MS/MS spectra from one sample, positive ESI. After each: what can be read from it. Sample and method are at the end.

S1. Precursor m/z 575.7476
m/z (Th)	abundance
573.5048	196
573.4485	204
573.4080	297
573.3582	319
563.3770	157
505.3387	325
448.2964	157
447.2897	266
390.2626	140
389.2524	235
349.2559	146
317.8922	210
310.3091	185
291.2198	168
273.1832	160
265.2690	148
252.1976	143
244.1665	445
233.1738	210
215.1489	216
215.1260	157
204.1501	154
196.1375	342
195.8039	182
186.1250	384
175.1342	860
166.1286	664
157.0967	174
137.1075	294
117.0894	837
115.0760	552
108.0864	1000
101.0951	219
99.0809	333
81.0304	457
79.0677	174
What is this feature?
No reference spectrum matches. Formula: undetermined. By mass alone: 157.0967 C7H13N2O2+, 137.1075 C8H13N2+, 99.0809 C6H11O+. RT = 9.2 min

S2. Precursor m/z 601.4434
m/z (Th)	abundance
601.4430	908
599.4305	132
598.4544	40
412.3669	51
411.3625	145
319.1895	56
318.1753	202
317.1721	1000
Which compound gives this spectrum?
Ion formula probably C37H61O6+. This scan alone may not settle the call. RT = 9.2 min

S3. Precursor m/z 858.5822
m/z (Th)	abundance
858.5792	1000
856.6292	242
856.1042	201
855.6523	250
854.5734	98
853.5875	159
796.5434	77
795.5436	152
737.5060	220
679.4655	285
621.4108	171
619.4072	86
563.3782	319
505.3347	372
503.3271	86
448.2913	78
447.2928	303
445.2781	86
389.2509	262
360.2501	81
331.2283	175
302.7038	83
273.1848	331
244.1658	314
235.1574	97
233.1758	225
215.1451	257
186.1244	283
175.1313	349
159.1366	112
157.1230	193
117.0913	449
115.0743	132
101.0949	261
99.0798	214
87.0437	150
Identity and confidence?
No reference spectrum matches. Formula: undetermined. By mass alone: 117.0913 C6H13O2+, 87.0437 C4H7O2+. RT = 9.2 min

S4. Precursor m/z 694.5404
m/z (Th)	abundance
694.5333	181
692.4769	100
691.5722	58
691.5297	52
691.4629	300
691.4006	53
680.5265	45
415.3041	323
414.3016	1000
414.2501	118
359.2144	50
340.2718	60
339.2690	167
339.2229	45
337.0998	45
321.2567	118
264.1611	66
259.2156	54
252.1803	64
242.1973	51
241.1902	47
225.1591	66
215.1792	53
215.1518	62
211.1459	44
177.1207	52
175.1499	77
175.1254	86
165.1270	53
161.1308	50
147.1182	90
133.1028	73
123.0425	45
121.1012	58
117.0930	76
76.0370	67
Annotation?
Ion formula probably C44H72NO5+. RT = 9.2 min

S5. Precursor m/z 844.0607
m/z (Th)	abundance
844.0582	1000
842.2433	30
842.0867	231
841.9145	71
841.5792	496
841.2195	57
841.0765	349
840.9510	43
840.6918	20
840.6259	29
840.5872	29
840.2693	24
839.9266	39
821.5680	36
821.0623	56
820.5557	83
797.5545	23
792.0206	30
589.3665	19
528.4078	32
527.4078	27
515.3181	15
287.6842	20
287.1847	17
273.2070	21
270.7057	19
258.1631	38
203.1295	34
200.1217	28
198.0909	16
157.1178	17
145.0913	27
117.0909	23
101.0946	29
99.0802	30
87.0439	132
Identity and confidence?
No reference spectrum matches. Formula: undetermined. By mass alone: 99.0802 C6H11O+, 87.0439 C4H7O2+. RT = 9.2 min

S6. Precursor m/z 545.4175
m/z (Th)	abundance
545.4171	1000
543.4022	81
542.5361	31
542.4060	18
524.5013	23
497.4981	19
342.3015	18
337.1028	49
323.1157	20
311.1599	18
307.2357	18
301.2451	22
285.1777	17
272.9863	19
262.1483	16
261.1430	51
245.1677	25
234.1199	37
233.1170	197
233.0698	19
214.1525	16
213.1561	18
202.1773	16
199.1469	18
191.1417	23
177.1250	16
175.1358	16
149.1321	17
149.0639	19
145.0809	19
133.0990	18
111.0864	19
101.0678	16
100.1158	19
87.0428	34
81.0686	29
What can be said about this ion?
Ion formula probably C34H57O5+. This scan alone may not settle the call. RT = 9.3 min

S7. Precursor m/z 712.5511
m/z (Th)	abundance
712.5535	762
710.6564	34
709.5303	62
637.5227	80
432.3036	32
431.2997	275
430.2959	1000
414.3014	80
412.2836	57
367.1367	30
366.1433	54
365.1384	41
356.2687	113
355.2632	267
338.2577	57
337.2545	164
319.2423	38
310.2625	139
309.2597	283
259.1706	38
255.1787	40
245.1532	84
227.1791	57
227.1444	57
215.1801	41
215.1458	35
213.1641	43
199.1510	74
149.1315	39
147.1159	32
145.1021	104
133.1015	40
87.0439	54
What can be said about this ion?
Likely formula C44H73NO6 ([M+H]+, ion C44H74NO6+). This scan alone may not settle the call. RT = 9.3 min.
Peaks:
712.5535 C44H74NO6+ precursor
430.2959 C26H40NO4+
414.3014 C26H40NO3+
412.2836 C26H38NO3+
355.2632 C24H35O2+
245.1532 C16H21O2+
227.1791 C17H23+
215.1801 C16H23+
213.1641 C16H21+
133.1015 C10H13+
87.0439 C4H7O2+
Chance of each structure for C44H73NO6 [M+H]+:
CCCCCC=CCC=CCCCCCCCC(=O)OC1CCC2(C)C(CCC3C2CC(O)C2(C)C(C(C)CCC(=O)NCC(=O)O)CCC32)C1, p=25%
not listed, p=75%

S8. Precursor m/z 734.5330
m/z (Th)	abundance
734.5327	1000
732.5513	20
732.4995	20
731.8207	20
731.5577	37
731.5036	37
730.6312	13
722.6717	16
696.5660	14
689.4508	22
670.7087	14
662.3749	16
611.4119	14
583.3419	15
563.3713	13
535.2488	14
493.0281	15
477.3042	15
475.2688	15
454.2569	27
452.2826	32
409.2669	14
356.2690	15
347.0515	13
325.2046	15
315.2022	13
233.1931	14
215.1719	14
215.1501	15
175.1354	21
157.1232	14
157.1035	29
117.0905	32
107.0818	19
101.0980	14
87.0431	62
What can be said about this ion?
Composition C44H73NNaO6+; not identified further. This ion alone may not settle the call. RT = 9.3 min

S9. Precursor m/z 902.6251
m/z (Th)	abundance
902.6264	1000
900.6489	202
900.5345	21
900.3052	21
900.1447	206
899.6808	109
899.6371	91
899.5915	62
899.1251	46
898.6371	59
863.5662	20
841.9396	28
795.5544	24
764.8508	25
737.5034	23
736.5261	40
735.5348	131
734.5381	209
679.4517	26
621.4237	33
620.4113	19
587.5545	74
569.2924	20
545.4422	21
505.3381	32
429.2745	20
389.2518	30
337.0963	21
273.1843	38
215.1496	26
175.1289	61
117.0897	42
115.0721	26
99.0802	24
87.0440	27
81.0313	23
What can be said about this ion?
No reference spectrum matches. Formula: undetermined. By mass alone: 99.0802 C6H11O+, 87.0440 C4H7O2+. RT = 9.3 min

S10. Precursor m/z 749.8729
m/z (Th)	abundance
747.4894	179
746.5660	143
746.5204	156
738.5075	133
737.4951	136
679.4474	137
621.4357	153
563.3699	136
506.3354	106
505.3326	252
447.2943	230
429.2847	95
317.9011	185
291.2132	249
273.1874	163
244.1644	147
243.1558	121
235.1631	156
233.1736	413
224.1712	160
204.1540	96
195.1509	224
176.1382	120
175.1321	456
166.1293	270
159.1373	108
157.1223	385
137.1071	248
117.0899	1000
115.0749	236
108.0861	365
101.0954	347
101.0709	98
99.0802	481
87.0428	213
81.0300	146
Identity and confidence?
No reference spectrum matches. Formula: undetermined. By mass alone: 157.1223 C9H17O2+, 137.1071 C8H13N2+, 101.0709 C4H9N2O+, 99.0802 C6H11O+. RT = 9.3 min

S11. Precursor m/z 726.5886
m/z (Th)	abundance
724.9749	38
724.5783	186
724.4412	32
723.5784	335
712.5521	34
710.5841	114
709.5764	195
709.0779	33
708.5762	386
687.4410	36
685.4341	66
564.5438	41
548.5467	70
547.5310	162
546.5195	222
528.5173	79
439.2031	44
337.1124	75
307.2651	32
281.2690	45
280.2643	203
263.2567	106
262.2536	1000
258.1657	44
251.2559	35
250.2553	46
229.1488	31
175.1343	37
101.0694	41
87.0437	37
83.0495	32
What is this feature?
Likely formula C42H79NO8 ([M+H]+, ion C42H80NO8+). Class: Sphingolipids. This scan alone may not settle the call. RT = 9.3 min.
Peaks:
708.5762 C42H78NO7+ (H2O lost)
280.2643 C18H34NO+
262.2536 C18H32N+

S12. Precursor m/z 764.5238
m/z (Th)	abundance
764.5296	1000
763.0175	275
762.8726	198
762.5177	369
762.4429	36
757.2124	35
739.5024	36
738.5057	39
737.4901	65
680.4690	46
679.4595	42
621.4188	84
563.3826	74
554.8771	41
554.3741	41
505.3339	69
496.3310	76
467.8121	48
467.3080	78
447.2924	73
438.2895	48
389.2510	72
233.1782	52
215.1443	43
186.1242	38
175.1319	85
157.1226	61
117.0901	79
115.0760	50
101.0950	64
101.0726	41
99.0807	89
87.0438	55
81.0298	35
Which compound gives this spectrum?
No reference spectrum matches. Formula: undetermined. By mass alone: 157.1226 C9H17O2+, 99.0807 C6H11O+, 87.0438 C4H7O2+. RT = 9.3 min

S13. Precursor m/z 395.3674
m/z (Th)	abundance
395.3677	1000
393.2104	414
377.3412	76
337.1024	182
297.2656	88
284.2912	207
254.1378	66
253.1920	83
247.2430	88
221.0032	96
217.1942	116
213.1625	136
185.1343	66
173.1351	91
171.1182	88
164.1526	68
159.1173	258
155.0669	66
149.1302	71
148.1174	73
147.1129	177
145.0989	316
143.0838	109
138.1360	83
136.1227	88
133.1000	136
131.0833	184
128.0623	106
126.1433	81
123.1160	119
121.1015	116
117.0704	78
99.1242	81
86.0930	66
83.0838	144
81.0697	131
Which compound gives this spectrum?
Ion formula probably C29H47+. RT = 9.3 min

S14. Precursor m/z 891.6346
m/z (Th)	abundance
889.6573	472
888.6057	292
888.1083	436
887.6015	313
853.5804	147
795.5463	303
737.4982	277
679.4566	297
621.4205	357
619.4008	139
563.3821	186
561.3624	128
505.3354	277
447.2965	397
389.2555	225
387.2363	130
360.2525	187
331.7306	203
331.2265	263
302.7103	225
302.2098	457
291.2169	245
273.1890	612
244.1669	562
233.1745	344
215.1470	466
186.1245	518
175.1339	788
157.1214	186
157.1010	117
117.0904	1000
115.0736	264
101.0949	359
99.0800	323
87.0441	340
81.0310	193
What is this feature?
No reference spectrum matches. Formula: undetermined. By mass alone: 157.1010 C12H13+, 87.0441 C4H7O2+. RT = 9.3 min

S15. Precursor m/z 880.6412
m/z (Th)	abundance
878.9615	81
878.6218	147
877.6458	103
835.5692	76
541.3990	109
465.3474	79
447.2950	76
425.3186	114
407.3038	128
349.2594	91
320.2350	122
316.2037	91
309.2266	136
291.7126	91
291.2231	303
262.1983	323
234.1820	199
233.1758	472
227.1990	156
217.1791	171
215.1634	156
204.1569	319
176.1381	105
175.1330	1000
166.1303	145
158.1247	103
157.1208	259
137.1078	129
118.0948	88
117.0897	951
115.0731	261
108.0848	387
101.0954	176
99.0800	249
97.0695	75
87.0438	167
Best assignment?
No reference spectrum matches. Formula: undetermined. By mass alone: 137.1078 C8H13N2+, 87.0438 C4H7O2+. RT = 9.3 min

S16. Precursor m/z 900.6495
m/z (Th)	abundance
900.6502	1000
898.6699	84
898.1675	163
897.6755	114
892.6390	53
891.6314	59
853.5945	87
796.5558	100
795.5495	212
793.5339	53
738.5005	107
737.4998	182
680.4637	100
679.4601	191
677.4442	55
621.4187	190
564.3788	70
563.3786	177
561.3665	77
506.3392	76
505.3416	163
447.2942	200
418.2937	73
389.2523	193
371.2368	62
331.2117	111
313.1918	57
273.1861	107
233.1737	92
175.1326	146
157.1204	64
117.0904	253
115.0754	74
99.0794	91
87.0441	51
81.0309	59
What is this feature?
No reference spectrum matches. Formula: undetermined. By mass alone: 115.0754 C6H11O2+, 87.0441 C4H7O2+. RT = 9.3 min

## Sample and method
Source: Homo sapiens
Instrument: maXis
Study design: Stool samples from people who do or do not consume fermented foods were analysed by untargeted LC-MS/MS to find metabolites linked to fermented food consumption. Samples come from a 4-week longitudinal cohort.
Material: feces
Study: Danone fermentation study
Keywords: fecal, fermentation, fermented foods
MassIVE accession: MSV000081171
